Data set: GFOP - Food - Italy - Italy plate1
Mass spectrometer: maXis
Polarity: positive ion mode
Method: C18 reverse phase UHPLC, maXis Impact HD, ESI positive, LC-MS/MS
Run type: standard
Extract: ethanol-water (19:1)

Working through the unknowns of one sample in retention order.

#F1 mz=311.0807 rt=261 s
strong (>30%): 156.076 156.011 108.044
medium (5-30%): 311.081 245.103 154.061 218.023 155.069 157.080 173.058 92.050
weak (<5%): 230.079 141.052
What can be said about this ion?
Likely Sulfadimethoxine, COc1cc(NS(=O)(=O)c2ccc(N)cc2)nc(OC)n1 (C12H14N4O4S, [M+H]+). Likely class: Benzene and substituted derivatives. Confidence 0.79.
Candidates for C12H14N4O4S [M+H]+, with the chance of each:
  Sulfadimethoxine, COc1cc(NS(=O)(=O)c2ccc(N)cc2)nc(OC)n1 (79%)
  sulphamoprine, COc1cc(OC)nc(NS(=O)(=O)c2ccc(N)cc2)n1 (9%)
  Sulfadoxine, COc1ncnc(NS(=O)(=O)c2ccc(N)cc2)c1OC (5%)
  not listed (7%)
Fragment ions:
  311.081 = precursor
  245.103 = C12H13N4O2+
  218.023 = C6H8N3O4S+
  156.076 = C6H10N3O2+
  156.011 = C6H6NO2S+
  154.061 = C6H8N3O2+
  108.044 = C6H6NO+
  92.050 = C6H6N+

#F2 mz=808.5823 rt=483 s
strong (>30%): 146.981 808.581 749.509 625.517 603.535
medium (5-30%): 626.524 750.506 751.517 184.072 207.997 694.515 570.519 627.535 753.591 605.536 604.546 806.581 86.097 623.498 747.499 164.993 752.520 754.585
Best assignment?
Composition C44H84NNaO8P+; not identified further. Likely class: Glycerophospholipids. Confidence 0.95.
Fragment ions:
  808.581 = precursor
  751.517 = C41H77NaO8P+
  750.506 = C40H74NNaO8P+
  749.509 = C41H75NaO8P+
  207.997 = C3H8NNaO6P+
  146.981 = C2H5NaO4P+
  86.097 = C5H12N+

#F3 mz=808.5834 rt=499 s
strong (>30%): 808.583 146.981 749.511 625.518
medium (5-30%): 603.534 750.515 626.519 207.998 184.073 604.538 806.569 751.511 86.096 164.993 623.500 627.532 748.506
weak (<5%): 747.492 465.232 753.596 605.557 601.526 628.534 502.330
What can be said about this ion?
Composition C44H84NNaO8P+; not identified further. Likely class: Glycerophospholipids. Confidence 0.95.
Fragment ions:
  808.583 = precursor
  749.511 = C41H75NaO8P+
  628.534 = C35H76NNaO4P+
  207.998 = C3H8NNaO6P+
  146.981 = C2H5NaO4P+
  86.096 = C5H12N+

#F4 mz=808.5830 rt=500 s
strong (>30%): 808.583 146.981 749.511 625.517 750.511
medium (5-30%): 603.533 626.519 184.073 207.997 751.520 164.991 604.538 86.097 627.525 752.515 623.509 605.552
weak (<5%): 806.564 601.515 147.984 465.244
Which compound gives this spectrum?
Composition C44H84NNaO8P+; not identified further. Likely class: Glycerophospholipids. Confidence 0.95.
Fragment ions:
  808.583 = precursor
  751.520 = C41H77NaO8P+
  750.511 = C41H76NaO8P+•
  749.511 = C41H75NaO8P+
  623.509 = C36H73NaO4P+
  207.997 = C3H8NNaO6P+
  164.991 = C2H7NaO5P+
  146.981 = C2H5NaO4P+
  86.097 = C5H12N+

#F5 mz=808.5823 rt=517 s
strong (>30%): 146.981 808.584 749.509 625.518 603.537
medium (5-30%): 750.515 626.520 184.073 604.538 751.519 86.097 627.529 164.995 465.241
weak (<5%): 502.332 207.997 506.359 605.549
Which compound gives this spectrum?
Composition C44H84NNaO8P+; not identified further. Likely class: Glycerophospholipids. Confidence 0.95.
Fragment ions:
  749.509 = C41H75NaO8P+
  207.997 = C3H8NNaO6P+
  146.981 = C2H5NaO4P+
  86.097 = C5H12N+

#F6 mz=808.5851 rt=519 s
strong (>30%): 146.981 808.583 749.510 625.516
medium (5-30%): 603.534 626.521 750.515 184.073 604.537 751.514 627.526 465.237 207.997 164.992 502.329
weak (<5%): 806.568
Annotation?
Composition C44H84NNaO8P+; not identified further. Likely class: Glycerophospholipids. Confidence 0.95.
Fragment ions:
  808.583 = precursor
  749.510 = C41H75NaO8P+
  465.237 = C23H39NaO6P+
  207.997 = C3H8NNaO6P+
  164.992 = C2H7NaO5P+
  146.981 = C2H5NaO4P+

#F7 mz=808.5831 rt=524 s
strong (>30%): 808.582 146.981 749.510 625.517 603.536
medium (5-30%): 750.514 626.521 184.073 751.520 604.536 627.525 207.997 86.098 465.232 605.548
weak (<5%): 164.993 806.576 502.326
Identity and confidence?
Composition C44H84NNaO8P+; not identified further. Likely class: Glycerophospholipids. Confidence 0.95.
Fragment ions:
  751.520 = C41H77NaO8P+
  749.510 = C41H75NaO8P+
  207.997 = C3H8NNaO6P+
  164.993 = C2H7NaO5P+
  146.981 = C2H5NaO4P+

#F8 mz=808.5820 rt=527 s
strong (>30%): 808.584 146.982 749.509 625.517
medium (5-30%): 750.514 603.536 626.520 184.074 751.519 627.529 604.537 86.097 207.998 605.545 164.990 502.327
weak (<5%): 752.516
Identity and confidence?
Composition C44H84NNaO8P+; not identified further. Likely class: Glycerophospholipids. Confidence 0.95.
Fragment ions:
  749.509 = C41H75NaO8P+
  207.998 = C3H8NNaO6P+
  184.074 = C12H10NO+
  146.982 = C2H5NaO4P+
  86.097 = C5H12N+

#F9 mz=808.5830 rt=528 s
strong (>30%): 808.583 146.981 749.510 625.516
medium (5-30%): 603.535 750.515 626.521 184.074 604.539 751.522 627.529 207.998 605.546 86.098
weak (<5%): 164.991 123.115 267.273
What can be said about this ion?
Composition C44H84NNaO8P+; not identified further. Likely class: Glycerophospholipids. Confidence 0.95.
Fragment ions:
  808.583 = precursor
  751.522 = C41H77NaO8P+
  749.510 = C41H75NaO8P+
  207.998 = C3H8NNaO6P+
  164.991 = C2H7NaO5P+
  146.981 = C2H5NaO4P+
  123.115 = C9H15+

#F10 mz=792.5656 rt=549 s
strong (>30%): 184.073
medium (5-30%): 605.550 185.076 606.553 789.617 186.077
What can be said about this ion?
Best ion formula, uncertain: C44H82NNaO7P+. What was isolated is the M+2 isotope of that ion. Confidence 0.53.

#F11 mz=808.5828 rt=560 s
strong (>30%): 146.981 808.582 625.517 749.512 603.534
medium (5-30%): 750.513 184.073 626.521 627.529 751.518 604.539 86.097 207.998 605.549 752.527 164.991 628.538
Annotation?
Composition C44H84NNaO8P+; not identified further. Likely class: Glycerophospholipids. Confidence 0.95.
Fragment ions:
  808.582 = precursor
  749.512 = C41H75NaO8P+
  207.998 = C3H8NNaO6P+
  164.991 = C2H7NaO5P+
  146.981 = C2H5NaO4P+
  86.097 = C5H12N+

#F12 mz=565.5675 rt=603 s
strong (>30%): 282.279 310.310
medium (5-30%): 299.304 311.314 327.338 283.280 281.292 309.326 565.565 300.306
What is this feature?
Tentatively N-[2-(hexadecanoylamino)ethyl]octadecanamide, CCCCCCCCCCCCCCCCCC(=O)NCCNC(=O)CCCCCCCCCCCCCCC or a related isomer (C36H72N2O2, [M+H]+). Likely class: Fatty Acyls. Confidence 0.52.
Candidates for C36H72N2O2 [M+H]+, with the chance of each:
  N-[2-(hexadecanoylamino)ethyl]octadecanamide, CCCCCCCCCCCCCCCCCC(=O)NCCNC(=O)CCCCCCCCCCCCCCC (43%)
  not listed (57%)
Fragment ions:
  565.565 = precursor
  327.338 = C20H43N2O+
  310.310 = C20H40NO+
  309.326 = C20H41N2+
  299.304 = C18H39N2O+
  282.279 = C18H36NO+
  281.292 = C18H37N2+

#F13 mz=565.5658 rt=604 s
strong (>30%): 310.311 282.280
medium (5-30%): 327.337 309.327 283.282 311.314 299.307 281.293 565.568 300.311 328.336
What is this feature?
Tentatively N-[2-(hexadecanoylamino)ethyl]octadecanamide, CCCCCCCCCCCCCCCCCC(=O)NCCNC(=O)CCCCCCCCCCCCCCC or a related isomer (C36H72N2O2, [M+H]+). Likely class: Fatty Acyls. Confidence 0.52.
Candidates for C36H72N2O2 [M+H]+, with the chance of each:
  N-[2-(hexadecanoylamino)ethyl]octadecanamide, CCCCCCCCCCCCCCCCCC(=O)NCCNC(=O)CCCCCCCCCCCCCCC (43%)
  not listed (57%)
Fragment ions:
  565.568 = precursor
  327.337 = C20H43N2O+
  310.311 = C20H40NO+
  309.327 = C20H41N2+
  282.280 = C18H36NO+
  281.293 = C18H37N2+

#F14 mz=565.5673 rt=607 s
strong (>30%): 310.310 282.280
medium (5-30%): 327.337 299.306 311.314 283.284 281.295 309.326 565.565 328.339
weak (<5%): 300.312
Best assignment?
Tentatively N-[2-(hexadecanoylamino)ethyl]octadecanamide, CCCCCCCCCCCCCCCCCC(=O)NCCNC(=O)CCCCCCCCCCCCCCC or a related isomer (C36H72N2O2, [M+H]+). Likely class: Fatty Acyls. Confidence 0.52.
Candidates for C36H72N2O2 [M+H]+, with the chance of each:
  N-[2-(hexadecanoylamino)ethyl]octadecanamide, CCCCCCCCCCCCCCCCCC(=O)NCCNC(=O)CCCCCCCCCCCCCCC (43%)
  not listed (57%)
Fragment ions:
  565.565 = precursor
  327.337 = C20H43N2O+
  310.310 = C20H40NO+
  309.326 = C20H41N2+
  299.306 = C18H39N2O+
  282.280 = C18H36NO+
  281.295 = C18H37N2+

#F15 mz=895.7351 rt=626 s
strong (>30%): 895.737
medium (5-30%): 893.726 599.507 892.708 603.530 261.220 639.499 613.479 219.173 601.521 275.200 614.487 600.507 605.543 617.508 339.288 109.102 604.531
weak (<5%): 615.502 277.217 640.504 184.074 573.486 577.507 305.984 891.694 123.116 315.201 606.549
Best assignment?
Fragments with one fitting formula: 123.116 C9H15+, 109.102 C8H13+.

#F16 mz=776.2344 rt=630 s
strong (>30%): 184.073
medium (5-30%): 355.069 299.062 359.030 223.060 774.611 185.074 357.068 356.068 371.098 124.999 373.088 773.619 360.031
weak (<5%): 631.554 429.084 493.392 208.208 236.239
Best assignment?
Reads as siloxane background ion. A better scan would help confirm this. Confidence 0.93.
